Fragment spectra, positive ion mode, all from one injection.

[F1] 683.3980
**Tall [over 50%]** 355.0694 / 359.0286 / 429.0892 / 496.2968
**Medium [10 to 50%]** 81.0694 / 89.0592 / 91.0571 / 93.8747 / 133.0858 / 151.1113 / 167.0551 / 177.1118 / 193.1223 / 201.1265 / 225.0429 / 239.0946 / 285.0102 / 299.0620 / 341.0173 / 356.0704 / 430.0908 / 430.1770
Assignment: The ion is C34H60NaO12+. Another ion of the same compound would help confirm this. RT = 624 s

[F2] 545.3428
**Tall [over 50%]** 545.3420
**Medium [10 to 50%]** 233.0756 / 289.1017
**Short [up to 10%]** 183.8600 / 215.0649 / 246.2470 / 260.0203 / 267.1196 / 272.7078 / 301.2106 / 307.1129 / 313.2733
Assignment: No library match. Ranked ion formulas (unconfirmed): C29H54O5PS+ (86% of fragment height). Top candidate: [M+H]+ of C29H53O5PS. Assuming C29H54O5PS+: fragments: 307.1129 C13H24O4PS+, 289.1017 C13H22O3PS+, 267.1196 C18H19S+. RT = 699 s

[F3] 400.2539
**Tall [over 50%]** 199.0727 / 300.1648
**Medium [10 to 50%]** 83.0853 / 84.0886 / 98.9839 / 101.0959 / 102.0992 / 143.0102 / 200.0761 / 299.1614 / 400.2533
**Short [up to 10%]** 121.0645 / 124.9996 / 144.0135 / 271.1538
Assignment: Likely Tri(butoxyethyl)phosphate, CCCCOCCOP(=O)(OCCOCCCC)OCCOCCCC (C18H39O7P, [M+H]+). What was isolated is the M+1 isotope of that ion. RT = 610 s

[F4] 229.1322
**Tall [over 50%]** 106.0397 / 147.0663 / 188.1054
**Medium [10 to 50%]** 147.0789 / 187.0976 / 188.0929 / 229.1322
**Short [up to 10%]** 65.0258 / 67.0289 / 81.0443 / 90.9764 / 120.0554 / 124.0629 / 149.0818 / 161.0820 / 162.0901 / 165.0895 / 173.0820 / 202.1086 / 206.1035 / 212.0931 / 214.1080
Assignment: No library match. No formula scored well. Small ions: 173.0820 C9H9N4+, 161.0820 C8H9N4+, 67.0289 C3H3N2+. RT = 764 s

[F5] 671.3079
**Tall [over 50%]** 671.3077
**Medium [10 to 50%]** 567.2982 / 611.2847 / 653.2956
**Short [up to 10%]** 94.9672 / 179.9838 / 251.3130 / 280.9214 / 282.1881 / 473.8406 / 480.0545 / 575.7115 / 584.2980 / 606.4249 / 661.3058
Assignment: Ion formula probably C37H43N4O8+. RT = 689 s

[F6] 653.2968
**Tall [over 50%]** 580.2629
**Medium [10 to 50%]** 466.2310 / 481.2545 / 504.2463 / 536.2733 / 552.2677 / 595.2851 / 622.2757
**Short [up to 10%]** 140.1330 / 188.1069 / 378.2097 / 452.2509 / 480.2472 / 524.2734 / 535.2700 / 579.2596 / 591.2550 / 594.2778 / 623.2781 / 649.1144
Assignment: The ion is C37H41N4O7+. This scan alone may not settle the call. RT = 749 s

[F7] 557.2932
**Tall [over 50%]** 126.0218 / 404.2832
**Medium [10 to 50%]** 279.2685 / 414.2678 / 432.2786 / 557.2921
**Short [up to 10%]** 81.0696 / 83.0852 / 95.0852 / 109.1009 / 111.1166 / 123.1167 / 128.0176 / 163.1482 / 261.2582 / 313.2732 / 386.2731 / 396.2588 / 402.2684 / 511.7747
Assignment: Ion C24H49N2O8S2+, likely [M+H]+ of C24H48N2O8S2; structure open. RT = 847 s.
Structure candidates for C24H48N2O8S2 [M+H]+, most likely first: 10% O=C(CCCCCCCCCCCCCCCCCCC(=O)NCCS(=O)(=O)O)NCCS(=O)(=O)O (in silico); 90% something else
Annotated peaks: 557.2921: C24H49N2O8S2+ precursor; 404.2832: C21H42NO4S+; 313.2732: C19H37O3+; 279.2685: C19H35O+; 163.1482: C12H19+; 126.0218: C2H8NO3S+; 123.1167: C9H15+; 109.1009: C8H13+; 95.0852: C7H11+; 83.0852: C6H11+; 81.0696: C6H9+

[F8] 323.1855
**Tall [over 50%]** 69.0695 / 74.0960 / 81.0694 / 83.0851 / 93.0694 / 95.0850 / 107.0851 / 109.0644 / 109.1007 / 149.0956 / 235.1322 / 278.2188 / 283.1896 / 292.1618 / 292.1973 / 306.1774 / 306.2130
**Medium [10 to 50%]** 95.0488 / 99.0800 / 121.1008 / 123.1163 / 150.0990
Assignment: Ion C18H27O5+, likely [M+H]+ of C18H26O5; structure open. This scan alone may not settle the call. RT = 586 s.
Annotated peaks: 235.1322: C14H19O3+ (C4H8O2 lost); 149.0956: C10H13O+; 123.1163: C9H15+; 121.1008: C9H13+; 109.1007: C8H13+; 109.0644: C7H9O+; 107.0851: C8H11+; 99.0800: C6H11O+; 95.0850: C7H11+; 95.0488: C6H7O+; 93.0694: C7H9+; 83.0851: C6H11+; 81.0694: C6H9+; 69.0695: C5H9+

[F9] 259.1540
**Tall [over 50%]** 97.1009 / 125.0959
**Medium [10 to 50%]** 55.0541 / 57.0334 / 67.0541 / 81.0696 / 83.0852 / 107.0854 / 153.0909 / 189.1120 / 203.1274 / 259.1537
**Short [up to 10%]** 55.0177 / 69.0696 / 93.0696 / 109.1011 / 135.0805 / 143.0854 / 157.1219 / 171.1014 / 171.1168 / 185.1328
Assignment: Ion C13H23O5+, likely [M+H]+ of C13H22O5; structure open. RT = 751 s.
Structure candidates for C13H22O5 [M+H]+, most likely first: 5% COC(=O)CCCCCCCC(=O)OCC1CO1 (in silico); 4% 9-[(3-methyloxiran-2-yl)methoxy]-9-oxononanoic acid, CC1OC1COC(=O)CCCCCCCC(=O)O; 3% 10-(oxiran-2-ylmethoxy)-10-oxodecanoic acid, O=C(O)CCCCCCCCC(=O)OCC1CO1; 88% something else
Annotated peaks: 259.1537: C13H23O5+ precursor; 203.1274: C10H19O4+ (C3H4O lost); 189.1120: C9H17O4+ (C4H6O lost); 171.1014: C9H15O3+ (C4H8O2 lost); 157.1219: C9H17O2+; 153.0909: C9H13O2+; 143.0854: C11H11+; 135.0805: C9H11O+; 125.0959: C8H13O+; 109.1011: C8H13+; 107.0854: C8H11+; 97.1009: C7H13+; 93.0696: C7H9+; 83.0852: C6H11+; 81.0696: C6H9+; 69.0696: C5H9+; 67.0541: C5H7+; 57.0334: C3H5O+; 55.0541: C4H7+; 55.0177: C3H3O+

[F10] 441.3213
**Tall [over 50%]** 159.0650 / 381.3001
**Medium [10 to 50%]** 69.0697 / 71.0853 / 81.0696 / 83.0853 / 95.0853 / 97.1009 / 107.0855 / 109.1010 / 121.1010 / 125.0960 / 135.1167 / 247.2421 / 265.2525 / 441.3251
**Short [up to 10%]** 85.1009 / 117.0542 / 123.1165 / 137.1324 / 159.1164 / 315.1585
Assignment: Ion C25H45O6+, likely [M+H]+ of C25H44O6; structure open. RT = 672 s.
Annotated peaks: 441.3251: C25H45O6+ precursor; 381.3001: C23H41O4+ (C2H4O2 lost); 265.2525: C18H33O+; 247.2421: C18H31+; 159.1164: C12H15+; 159.0650: C7H11O4+; 137.1324: C10H17+; 135.1167: C10H15+; 125.0960: C8H13O+; 123.1165: C9H15+; 121.1010: C9H13+; 117.0542: C5H9O3+; 109.1010: C8H13+; 107.0855: C8H11+; 97.1009: C7H13+; 95.0853: C7H11+; 85.1009: C6H13+; 83.0853: C6H11+; 81.0696: C6H9+; 71.0853: C5H11+; 69.0697: C5H9+

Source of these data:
Mass spectrometer: Orbitrap Fusion Lumos
Study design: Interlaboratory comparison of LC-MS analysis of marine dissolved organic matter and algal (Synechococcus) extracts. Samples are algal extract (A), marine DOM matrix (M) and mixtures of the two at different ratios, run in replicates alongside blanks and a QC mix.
Sample metadata: method: positive mode, MS2, Orbitrap Fusion Lumos; material: algal extract mixed with marine dissolved organic matter
Project: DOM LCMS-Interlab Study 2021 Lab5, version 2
